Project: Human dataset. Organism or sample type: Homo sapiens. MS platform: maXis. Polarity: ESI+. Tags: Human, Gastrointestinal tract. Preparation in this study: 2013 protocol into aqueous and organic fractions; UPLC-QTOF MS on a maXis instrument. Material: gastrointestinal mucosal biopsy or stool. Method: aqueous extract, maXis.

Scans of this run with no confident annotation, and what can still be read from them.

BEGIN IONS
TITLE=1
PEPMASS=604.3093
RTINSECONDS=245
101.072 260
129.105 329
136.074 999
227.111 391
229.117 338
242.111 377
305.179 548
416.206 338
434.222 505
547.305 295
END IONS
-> Low-mass fragments fit 101.072 C4H9N2O+. No confident formula. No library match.

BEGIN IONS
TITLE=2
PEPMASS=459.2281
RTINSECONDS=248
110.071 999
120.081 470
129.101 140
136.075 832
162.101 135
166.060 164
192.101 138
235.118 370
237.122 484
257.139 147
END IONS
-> No confident formula. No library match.

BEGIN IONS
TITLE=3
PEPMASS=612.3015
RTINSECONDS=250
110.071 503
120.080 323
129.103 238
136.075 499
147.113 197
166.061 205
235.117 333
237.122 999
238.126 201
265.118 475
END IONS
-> No confident formula. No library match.

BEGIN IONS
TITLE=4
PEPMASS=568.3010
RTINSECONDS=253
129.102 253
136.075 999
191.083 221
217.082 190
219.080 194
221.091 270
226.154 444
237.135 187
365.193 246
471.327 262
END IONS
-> No confident formula. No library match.

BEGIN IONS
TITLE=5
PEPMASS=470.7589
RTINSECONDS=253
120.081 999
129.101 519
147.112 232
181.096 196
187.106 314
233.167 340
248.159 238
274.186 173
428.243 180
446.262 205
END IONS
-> Low-mass fragments fit 147.112 C6H15N2O2+. No confident formula. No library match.

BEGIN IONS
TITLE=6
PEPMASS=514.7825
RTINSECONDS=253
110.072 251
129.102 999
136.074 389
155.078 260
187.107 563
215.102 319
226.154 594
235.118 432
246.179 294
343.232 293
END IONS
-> No confident formula. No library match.

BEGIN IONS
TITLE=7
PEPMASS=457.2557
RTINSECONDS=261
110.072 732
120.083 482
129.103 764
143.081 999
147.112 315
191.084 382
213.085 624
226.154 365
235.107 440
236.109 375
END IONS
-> Low-mass fragments fit 147.112 C6H15N2O2+. No confident formula. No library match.

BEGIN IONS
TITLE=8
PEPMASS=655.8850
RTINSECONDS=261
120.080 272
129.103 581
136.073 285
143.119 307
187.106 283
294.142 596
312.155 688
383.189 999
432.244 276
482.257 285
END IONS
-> Low-mass fragments fit 143.119 C7H15N2O+. No confident formula. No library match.

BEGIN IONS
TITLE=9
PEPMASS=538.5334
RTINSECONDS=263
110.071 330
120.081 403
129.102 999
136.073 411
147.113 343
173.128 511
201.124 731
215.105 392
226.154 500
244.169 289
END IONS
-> No confident formula. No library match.

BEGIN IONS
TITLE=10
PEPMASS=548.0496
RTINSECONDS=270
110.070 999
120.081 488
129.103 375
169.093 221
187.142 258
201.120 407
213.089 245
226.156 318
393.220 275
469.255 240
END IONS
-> No confident formula. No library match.

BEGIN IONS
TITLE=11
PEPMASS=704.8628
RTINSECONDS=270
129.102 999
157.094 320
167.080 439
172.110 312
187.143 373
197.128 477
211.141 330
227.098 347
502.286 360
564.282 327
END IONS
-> No confident formula. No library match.

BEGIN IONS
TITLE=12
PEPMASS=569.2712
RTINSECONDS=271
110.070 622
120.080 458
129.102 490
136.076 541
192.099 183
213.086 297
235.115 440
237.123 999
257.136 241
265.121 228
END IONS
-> Low-mass fragments fit 136.076 C8H10NO+. No confident formula. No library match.

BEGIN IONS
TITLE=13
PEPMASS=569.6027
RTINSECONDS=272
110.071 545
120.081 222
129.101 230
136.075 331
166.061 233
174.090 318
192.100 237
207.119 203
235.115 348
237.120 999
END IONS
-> No confident formula. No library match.

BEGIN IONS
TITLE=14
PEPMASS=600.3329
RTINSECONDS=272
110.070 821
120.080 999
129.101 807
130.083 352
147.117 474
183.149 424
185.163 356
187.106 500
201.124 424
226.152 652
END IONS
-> Low-mass fragments fit 147.117 C11H15+. No confident formula. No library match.

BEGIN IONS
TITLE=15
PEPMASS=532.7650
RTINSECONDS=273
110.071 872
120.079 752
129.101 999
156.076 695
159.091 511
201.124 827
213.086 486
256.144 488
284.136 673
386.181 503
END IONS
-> No confident formula. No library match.

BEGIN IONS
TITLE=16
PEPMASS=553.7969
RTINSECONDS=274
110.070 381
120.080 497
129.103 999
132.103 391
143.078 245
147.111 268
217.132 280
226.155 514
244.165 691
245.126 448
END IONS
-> Low-mass fragments fit 132.103 C6H14NO2+. No confident formula. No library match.

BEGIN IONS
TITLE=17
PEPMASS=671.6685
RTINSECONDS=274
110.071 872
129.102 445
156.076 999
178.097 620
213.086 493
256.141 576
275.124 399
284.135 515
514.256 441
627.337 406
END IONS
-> No confident formula. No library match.

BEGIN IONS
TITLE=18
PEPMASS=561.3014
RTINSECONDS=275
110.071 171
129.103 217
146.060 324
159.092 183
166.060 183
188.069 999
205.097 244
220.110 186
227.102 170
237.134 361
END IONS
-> No confident formula. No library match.

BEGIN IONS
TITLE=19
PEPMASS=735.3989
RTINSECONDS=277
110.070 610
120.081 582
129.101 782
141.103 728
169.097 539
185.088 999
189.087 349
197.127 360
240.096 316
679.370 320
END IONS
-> Low-mass fragments fit 141.103 C7H13N2O+. No confident formula. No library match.

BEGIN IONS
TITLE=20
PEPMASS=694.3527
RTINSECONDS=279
129.101 719
155.081 945 C7H11N2O2+
212.102 777 C9H14N3O3+
226.155 855 C11H20N3O2+
283.176 724
325.185 608
430.241 999
458.238 710
490.264 754
694.352 806 C35H48N7O8+ (precursor)
END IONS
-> Likely formula C35H47N7O8 ([M+H]+, ion C35H48N7O8+). Class: Polypeptides.
Possible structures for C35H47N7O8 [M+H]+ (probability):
CC(NC(=O)C(NC(=O)CNC(=O)C1CCCN1C(=O)CNC(=O)C(N)Cc1ccccc1)C(C)C)C(=O)NC(Cc1ccccc1)C(=O)O (in silico): 0.22
not listed: 0.78

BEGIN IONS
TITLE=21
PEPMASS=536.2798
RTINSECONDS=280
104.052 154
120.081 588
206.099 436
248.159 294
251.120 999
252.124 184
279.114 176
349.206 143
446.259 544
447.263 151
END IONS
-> No confident formula. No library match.

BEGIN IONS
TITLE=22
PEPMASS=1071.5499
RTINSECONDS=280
248.167 83 C12H26NO2S+
251.116 110
279.113 139
330.178 79
359.190 73
446.259 601
447.262 96
466.240 73
496.209 76
1071.550 999 C51H79N10O13S+ (precursor)
END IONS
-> Best ion formula, uncertain: C51H79N10O13S+.
Possible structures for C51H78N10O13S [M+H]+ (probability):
CSCCC(N)C(=O)NC(Cc1ccccc1)C(=O)NC(CC(C)C)C(=O)NC(CO)C(=O)NC(Cc1ccccc1)C(=O)N1CCCC1C(=O)NC(C(=O)NC(C(=O)NC(CCCCN)C(=O)O)C(C)O)C(C)O: 0.17
not listed: 0.83

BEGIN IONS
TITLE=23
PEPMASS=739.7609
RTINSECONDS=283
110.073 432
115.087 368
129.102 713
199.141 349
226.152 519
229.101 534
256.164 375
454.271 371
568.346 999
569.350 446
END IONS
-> Low-mass fragments fit 115.087 C5H11N2O+. No confident formula. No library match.

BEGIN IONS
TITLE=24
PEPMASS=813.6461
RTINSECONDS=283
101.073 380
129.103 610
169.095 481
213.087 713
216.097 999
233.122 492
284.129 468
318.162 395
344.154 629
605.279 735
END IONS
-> No confident formula. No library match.

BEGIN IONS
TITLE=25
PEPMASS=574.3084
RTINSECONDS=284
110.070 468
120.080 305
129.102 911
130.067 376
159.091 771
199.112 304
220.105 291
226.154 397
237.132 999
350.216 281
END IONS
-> No confident formula. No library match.

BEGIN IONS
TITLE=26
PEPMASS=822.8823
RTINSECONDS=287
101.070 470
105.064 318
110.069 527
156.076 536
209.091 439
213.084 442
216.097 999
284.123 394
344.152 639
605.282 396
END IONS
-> Low-mass fragments fit 105.064 C3H9N2O2+, 101.070 C4H9N2O+. No confident formula. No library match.

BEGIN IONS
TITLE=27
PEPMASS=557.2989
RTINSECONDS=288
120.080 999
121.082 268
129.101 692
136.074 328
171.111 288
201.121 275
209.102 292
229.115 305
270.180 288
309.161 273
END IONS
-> No confident formula. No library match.

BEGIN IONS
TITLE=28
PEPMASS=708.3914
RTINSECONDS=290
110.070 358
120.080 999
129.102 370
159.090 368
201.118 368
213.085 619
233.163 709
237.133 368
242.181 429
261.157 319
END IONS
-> No confident formula. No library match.

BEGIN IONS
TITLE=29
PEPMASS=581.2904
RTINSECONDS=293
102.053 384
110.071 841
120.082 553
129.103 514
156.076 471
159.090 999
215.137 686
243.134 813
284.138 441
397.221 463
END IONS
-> Low-mass fragments fit 102.053 C4H8NO2+. No confident formula. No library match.

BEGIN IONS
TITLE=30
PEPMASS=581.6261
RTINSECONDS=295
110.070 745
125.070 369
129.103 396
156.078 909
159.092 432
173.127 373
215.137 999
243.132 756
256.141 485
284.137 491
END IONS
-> No confident formula. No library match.

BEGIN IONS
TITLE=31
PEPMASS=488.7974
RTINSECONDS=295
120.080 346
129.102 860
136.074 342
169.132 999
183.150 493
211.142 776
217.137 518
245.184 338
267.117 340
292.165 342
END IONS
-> No confident formula. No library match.

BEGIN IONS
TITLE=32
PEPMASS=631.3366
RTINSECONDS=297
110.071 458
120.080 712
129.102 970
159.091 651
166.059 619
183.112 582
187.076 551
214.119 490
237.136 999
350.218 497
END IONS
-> No confident formula. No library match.

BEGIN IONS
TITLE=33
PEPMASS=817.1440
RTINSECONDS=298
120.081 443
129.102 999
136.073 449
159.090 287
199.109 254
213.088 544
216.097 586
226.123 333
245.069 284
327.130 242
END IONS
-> No confident formula. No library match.

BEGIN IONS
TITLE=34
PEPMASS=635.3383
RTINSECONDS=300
120.081 247
129.102 346
159.075 209
166.085 364 C9H12NO2+
171.113 999 C8H15N2O2+
226.155 259 C11H20N3O2+
232.112 201 C17H14N+
277.120 233
300.155 231 C13H22N3O5+
341.218 320
END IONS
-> Likely formula C30H46N6O9 ([M+H]+, ion C30H47N6O9+). This scan alone may not settle the call.
